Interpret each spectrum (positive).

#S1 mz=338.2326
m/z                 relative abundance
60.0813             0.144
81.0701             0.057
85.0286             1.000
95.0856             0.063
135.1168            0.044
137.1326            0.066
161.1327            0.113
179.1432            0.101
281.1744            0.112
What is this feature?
C19H32NO4+; most likely C19H31NO4 as [M+H]+. No structure assigned. RT = 3.9 min.
Peak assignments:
- 60.0813 C3H10N+
- 81.0701 C6H9+
- 85.0286 C4H5O2+
- 95.0856 C7H11+
- 135.1168 C10H15+
- 137.1326 C10H17+
- 161.1327 C12H17+
- 179.1432 C12H19O+
- 281.1744 C16H25O4+ loss of C3H7N

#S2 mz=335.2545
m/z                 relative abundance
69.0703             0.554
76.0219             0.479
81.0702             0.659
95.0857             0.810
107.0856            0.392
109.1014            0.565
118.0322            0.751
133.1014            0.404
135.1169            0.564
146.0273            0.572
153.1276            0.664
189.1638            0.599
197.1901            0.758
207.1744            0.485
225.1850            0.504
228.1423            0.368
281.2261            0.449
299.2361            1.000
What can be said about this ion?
By mass alone: 135.1169 C10H15+, 133.1014 C10H13+, 109.1014 C8H13+, 107.0856 C8H11+, 95.0857 C7H11+, 81.0702 C6H9+, 69.0703 C5H9+. Formula: undetermined. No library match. RT = 4.1 min

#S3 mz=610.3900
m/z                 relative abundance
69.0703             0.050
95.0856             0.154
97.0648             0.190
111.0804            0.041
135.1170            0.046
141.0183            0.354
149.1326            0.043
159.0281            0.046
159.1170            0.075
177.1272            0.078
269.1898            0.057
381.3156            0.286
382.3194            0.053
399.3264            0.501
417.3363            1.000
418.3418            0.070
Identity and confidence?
By mass alone: 159.1170 C12H15+, 95.0856 C7H11+, 69.0703 C5H9+. Formula: undetermined. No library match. RT = 4.6 min

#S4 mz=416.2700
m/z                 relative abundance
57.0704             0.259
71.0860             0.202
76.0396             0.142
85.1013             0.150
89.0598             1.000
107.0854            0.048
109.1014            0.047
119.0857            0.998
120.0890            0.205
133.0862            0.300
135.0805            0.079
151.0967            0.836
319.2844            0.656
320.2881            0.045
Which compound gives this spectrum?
Tentatively 2-[2-(2-dodecoxyethoxy)ethoxy]ethyl hydrogen sulfate, CCCCCCCCCCCCOCCOCCOCCOS(=O)(=O)O or a related isomer (C18H38O7S, [M+NH4]+). Likely class: Organic sulfuric acids and derivatives. RT = 5.3 min.
Ranked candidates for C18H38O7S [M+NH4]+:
- 2-[2-(2-dodecoxyethoxy)ethoxy]ethyl hydrogen sulfate, CCCCCCCCCCCCOCCOCCOCCOS(=O)(=O)O: 0.65
- none of these: 0.35
Peak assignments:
- 57.0704 C4H9+
- 71.0860 C5H11+
- 85.1013 C6H13+
- 89.0598 C4H9O2+
- 107.0854 C8H11+
- 109.1014 C8H13+
- 119.0857 C9H11+
- 133.0862 C6H13O3+
- 135.0805 C9H11O+
- 151.0967 C6H15O4+
- 319.2844 C18H39O4+ loss of H3NO3S

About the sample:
Source: Homo sapiens
Acquired on: Q Exactive
Material: urine
Method: C18 positive ESI, Q Exactive
Clinical group: healthy
Extract: methanol
Study: Amerindians UrbanizationGradient
MassIVE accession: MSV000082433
